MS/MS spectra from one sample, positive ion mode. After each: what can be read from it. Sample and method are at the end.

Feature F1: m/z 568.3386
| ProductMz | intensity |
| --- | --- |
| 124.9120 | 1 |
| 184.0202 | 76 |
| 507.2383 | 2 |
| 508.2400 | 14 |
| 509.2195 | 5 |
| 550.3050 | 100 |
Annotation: Tentative composition C30H51NO7P+. This scan alone may not settle the call. Confidence 0.70. Retention 386 s.
Peaks: 550.3050: C30H47O7P+•

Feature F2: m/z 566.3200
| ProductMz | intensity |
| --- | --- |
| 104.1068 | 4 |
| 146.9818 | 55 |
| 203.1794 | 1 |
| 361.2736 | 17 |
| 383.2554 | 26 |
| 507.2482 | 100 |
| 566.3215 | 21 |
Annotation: Likely the lipid LPC 20:4 (C28H50NO7P, [M+Na]+). Confidence 0.85. Retention 389 s.
Peaks: 146.9818: C2H5NaO4P+ | 361.2736: C23H37O3+ | 507.2482: C25H41NaO7P+ | 566.3215: C28H50NNaO7P+ precursor

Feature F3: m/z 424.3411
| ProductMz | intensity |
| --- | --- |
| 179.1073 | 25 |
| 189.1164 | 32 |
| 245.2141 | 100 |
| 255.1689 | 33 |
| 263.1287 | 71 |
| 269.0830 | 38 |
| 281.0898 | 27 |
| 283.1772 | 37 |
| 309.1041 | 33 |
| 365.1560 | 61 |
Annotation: Tentative composition C25H46NO4+. Retention 398 s.

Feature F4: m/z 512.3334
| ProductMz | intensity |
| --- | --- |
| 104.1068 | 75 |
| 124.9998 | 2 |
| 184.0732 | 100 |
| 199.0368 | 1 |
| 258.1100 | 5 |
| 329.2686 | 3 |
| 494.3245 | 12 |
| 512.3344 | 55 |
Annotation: A weak lead: LPC 16:0;O, C24H50NO8P, [M+H]+. Confidence 0.97. Retention 400 s.
Peaks: 104.1068: C5H14NO+ | 184.0732: C5H15NO4P+ | 258.1100: C8H21NO6P+ | 494.3245: C24H49NO7P+ | 512.3344: C24H51NO8P+ precursor

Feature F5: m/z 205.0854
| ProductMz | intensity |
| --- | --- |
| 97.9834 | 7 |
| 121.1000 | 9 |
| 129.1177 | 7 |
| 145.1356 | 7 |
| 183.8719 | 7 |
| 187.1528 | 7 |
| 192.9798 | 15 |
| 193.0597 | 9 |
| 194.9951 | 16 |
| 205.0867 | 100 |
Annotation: The ion is C12H13O3+. This scan alone may not settle the call. Retention 400 s.

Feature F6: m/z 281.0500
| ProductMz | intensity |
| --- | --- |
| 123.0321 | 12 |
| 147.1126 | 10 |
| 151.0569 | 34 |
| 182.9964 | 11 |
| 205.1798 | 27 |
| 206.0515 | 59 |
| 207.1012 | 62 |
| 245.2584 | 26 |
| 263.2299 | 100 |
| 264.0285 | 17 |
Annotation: No confident formula. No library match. Retention 402 s.

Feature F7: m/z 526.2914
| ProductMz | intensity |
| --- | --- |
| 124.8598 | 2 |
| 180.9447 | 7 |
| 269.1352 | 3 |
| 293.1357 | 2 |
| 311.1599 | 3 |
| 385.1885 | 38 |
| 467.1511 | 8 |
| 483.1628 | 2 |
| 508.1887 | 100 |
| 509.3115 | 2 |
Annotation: The ion is C27H45NO7P+. This scan alone may not settle the call. Much of the strong signal is not assigned to this ion. Retention 403 s.

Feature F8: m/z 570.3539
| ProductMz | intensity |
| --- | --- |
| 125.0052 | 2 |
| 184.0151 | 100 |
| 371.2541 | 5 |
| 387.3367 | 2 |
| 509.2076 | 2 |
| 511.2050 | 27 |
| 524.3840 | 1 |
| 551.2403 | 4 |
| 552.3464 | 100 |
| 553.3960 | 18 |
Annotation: Likely the lipid LPC 22:5 (C30H52NO7P, [M+H]+). This scan alone may not settle the call. Confidence 0.85. Retention 408 s.
Peaks: 184.0151: C7H7NO3P+ | 371.2541: C17H40O6P+ | 552.3464: C30H51NO6P+

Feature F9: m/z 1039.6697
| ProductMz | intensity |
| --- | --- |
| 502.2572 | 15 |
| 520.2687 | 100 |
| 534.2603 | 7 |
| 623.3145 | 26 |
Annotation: Tentative composition C52H101N2O14P2+. This scan alone may not settle the call. Much of the strong signal is not assigned to this ion. Retention 410 s.

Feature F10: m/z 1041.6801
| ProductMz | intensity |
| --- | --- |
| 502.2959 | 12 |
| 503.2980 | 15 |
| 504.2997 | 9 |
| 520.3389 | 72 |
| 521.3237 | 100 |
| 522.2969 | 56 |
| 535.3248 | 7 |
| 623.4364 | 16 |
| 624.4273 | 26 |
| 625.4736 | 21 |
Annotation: Tentative composition C52H101N2O14P2+. What was isolated is the M+2 isotope of that ion. Retention 412 s.

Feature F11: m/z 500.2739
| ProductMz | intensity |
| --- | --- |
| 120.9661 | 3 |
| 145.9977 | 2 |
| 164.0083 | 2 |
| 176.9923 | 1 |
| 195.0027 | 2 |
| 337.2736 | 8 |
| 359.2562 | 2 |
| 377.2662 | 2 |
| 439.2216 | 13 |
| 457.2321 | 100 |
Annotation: A weak lead: LPE 18:2, C23H44NO7P, [M+Na]+. Confidence 0.53. Retention 422 s.
Peaks: 337.2736: C21H37O3+ | 439.2216: C21H37NaO6P+ | 457.2321: C21H39NaO7P+

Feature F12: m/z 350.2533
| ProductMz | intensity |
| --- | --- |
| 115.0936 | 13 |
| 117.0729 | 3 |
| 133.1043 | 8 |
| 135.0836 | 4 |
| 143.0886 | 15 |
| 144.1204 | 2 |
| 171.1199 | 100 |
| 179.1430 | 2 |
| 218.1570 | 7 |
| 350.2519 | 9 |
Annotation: Candidate ion formulas, none certain: C18H40NOS2+, score 0.17. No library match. Retention 426 s.

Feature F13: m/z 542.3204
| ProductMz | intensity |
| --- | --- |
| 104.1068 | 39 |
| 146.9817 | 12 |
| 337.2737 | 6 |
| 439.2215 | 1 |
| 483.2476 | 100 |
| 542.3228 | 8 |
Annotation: Ion C26H50NNaO7P+, likely [M+Na]+ of C26H50NO7P; structure open. Likely class: Glycerophospholipids. Confidence 0.99. Retention 429 s.
Peaks: 104.1068: C5H14NO+ | 146.9817: C2H5NaO4P+ | 337.2737: C21H37O3+ | 483.2476: C23H41NaO7P+ | 542.3228: C26H50NNaO7P+ precursor

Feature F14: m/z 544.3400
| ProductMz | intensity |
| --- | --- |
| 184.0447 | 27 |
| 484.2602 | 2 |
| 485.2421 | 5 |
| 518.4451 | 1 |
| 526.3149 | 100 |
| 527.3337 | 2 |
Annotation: The ion is C28H51NO7P+. This scan alone may not settle the call. Much of the strong signal is not assigned to this ion. Retention 431 s.

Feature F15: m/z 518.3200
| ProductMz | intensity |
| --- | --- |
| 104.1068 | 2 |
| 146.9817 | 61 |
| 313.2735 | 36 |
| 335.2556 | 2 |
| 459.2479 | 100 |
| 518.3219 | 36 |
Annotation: A weak lead: LPC 16:0, C24H50NO7P, [M+Na]+. Confidence 0.64. Retention 432 s.
Peaks: 146.9817: C2H5NaO4P+ | 313.2735: C19H37O3+ | 459.2479: C21H41NaO7P+ | 518.3219: C24H50NNaO7P+ precursor

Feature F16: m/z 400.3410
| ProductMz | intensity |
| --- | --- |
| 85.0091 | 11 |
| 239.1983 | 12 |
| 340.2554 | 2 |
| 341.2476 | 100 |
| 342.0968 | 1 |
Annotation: The ion is C23H46NO4+. Much of the strong signal is not assigned to this ion. Retention 433 s.

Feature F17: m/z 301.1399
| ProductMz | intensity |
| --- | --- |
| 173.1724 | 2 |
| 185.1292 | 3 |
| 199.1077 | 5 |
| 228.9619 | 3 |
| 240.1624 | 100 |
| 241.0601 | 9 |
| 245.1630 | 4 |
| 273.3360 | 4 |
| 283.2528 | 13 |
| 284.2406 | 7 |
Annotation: The ion is C16H22NaO4+. Another ion of the same compound would help confirm this. Much of the strong signal is not assigned to this ion. Retention 434 s.

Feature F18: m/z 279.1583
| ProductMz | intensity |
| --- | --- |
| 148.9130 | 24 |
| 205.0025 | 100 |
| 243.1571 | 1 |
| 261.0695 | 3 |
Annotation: Tentative composition C16H23O4+. Much of the strong signal is not assigned to this ion. Retention 435 s.

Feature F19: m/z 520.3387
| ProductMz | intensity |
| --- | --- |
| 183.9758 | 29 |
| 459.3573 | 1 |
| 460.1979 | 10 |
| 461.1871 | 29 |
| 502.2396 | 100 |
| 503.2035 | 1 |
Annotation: The ion is C26H51NO7P+. This scan alone may not settle the call. Much of the strong signal is not assigned to this ion. Retention 435 s.

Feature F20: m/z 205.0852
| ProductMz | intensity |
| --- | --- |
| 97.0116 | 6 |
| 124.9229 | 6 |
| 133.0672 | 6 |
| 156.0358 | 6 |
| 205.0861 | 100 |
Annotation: Tentative composition C12H13O3+. This scan alone may not settle the call. Retention 438 s.

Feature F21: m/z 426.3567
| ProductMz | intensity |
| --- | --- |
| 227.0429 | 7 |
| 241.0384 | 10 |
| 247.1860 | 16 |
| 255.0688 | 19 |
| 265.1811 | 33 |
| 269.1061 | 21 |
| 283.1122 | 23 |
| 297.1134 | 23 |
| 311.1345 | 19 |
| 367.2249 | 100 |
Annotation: Tentative composition C25H48NO4+. This scan alone may not settle the call. Much of the strong signal is not assigned to this ion. Retention 447 s.

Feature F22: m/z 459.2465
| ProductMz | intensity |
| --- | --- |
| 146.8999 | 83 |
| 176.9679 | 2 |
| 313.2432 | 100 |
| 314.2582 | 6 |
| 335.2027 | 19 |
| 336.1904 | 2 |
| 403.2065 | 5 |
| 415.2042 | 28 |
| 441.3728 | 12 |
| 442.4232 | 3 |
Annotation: Tentative composition C21H41NaO7P+. This scan alone may not settle the call. Retention 456 s.

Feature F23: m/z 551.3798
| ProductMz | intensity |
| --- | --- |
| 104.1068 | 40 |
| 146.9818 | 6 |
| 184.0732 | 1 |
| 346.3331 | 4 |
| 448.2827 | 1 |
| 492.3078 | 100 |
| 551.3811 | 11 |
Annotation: Precursor loses C3H9N to 492.3078. Fragments with one fitting formula: 104.1068 C5H14NO+. No confident formula. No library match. Retention 462 s.

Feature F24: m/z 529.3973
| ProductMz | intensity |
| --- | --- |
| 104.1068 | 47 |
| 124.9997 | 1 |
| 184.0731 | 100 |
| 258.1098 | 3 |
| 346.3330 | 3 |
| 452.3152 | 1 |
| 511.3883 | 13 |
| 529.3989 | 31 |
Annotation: Precursor loses H2O to 511.3883. Candidate ion formulas, none certain: C32H53N2O4+, score 0.57; C25H58N2O7P+, score 0.39. If right, neutral C32H52N2O4, [M+H]+. Under C32H53N2O4+: fragment formulas: 511.3883 C32H51N2O3+, 104.1068 C5H14NO+. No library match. Retention 464 s.

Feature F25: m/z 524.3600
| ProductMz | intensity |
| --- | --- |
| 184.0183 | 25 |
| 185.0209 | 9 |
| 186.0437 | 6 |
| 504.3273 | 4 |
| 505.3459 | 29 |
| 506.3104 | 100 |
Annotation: Tentative composition C26H53NO7P+. What was isolated is the M+2 isotope of that ion. Retention 465 s.

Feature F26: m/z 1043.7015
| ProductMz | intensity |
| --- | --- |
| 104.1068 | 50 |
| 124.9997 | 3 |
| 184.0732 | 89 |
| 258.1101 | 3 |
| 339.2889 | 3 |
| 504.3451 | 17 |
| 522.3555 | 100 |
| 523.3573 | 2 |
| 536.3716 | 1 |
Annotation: The ion is C52H105N2O14P2+. Likely class: Glycerophospholipids. Confidence 0.99. Retention 466 s.
Peaks: 104.1068: C5H14NO+ | 184.0732: C5H15NO4P+

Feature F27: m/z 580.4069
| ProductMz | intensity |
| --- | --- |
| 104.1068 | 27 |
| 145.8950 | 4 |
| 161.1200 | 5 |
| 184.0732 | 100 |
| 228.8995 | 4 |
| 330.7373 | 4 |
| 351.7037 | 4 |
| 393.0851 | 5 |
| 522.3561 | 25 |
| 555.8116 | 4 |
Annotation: Tentative composition C28H59N3O7P+. Confidence 0.74. Retention 467 s.
Peaks: 104.1068: C5H14NO+ | 184.0732: C5H15NO4P+ | 522.3561: C26H53NO7P+

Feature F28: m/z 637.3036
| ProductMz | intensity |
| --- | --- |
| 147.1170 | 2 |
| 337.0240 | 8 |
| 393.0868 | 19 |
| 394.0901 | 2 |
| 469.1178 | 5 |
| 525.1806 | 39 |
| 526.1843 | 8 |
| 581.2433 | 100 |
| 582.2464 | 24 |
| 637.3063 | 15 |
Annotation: Tentative composition C33H51O8P2+. Confidence 0.58. Retention 469 s.
Peaks: 337.0240: C11H15O8P2+ | 393.0868: C15H23O8P2+ | 469.1178: C21H27O8P2+ | 525.1806: C25H35O8P2+ | 581.2433: C29H43O8P2+ | 637.3063: C33H51O8P2+ precursor
Chance of each structure for C33H50O8P2 [M+H]+: CC(C)(C)c1ccc(OP2(=O)OCC3(CO2)COP(=O)(Oc2ccc(C(C)(C)C)cc2C(C)(C)C)OC3)c(C(C)(C)C)c1 (0.47) | not listed (0.53)

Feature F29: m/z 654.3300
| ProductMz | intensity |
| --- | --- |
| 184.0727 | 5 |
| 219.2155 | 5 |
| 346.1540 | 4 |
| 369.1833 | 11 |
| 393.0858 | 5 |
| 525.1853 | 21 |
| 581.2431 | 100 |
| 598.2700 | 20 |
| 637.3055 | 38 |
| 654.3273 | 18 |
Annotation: Tentative composition C33H54NO8P2+. Confidence 0.58. Retention 471 s.
Peaks: 184.0727: C5H15NO4P+ | 346.1540: C12H30NO6P2+ | 369.1833: C19H30O5P+ | 393.0858: C15H23O8P2+ | 581.2431: C29H43O8P2+ | 598.2700: C29H46NO8P2+ | 637.3055: C33H51O8P2+ | 654.3273: C33H54NO8P2+ precursor
Chance of each structure for C33H50O8P2 [M+NH4]+: CC(C)(C)c1ccc(OP2(=O)OCC3(CO2)COP(=O)(Oc2ccc(C(C)(C)C)cc2C(C)(C)C)OC3)c(C(C)(C)C)c1 (0.33) | not listed (0.67)

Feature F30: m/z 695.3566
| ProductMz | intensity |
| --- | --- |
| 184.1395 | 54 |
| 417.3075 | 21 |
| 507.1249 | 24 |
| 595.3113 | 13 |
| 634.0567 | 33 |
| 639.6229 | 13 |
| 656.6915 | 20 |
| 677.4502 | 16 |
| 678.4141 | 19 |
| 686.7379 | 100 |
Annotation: Tentative composition C35H57N2O8P2+. Another ion of the same compound would help confirm this. Much of the strong signal is not assigned to this ion. Retention 472 s.

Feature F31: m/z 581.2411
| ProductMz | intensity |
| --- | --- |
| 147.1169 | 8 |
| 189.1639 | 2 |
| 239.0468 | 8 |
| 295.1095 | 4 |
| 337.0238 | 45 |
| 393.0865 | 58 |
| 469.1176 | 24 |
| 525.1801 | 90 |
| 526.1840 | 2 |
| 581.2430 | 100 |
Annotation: Precursor loses C4H8 to 525.1801. Fragments with one fitting formula: 147.1169 C11H15+. Candidate ion formulas, none certain: C29H43O8P2+, score 0.25. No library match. Retention 475 s.

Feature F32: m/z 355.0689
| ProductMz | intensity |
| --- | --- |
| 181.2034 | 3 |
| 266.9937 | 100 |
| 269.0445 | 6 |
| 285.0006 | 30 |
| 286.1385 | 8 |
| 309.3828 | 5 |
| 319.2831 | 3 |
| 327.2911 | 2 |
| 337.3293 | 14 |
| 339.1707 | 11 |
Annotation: Likely siloxane background ion. Confidence 0.95. Retention 480 s.

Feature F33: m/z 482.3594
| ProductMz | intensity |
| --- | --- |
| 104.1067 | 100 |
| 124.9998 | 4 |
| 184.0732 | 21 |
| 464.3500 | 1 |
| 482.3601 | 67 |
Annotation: Likely the lipid LPC O-16:0 (C24H52NO6P, [M+H]+). Confidence 0.84. Retention 493 s.
Peaks: 104.1067: C5H14NO+ | 184.0732: C5H15NO4P+ | 482.3601: C24H53NO6P+ precursor

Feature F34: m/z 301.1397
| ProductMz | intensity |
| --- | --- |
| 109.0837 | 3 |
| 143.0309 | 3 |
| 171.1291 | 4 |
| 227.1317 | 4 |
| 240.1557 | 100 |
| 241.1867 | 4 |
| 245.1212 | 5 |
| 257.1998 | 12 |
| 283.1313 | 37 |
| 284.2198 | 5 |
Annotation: The ion is C16H22NaO4+. Another ion of the same compound would help confirm this. Retention 501 s.

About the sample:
Acquired on: LTQ Velos ETD
Sample: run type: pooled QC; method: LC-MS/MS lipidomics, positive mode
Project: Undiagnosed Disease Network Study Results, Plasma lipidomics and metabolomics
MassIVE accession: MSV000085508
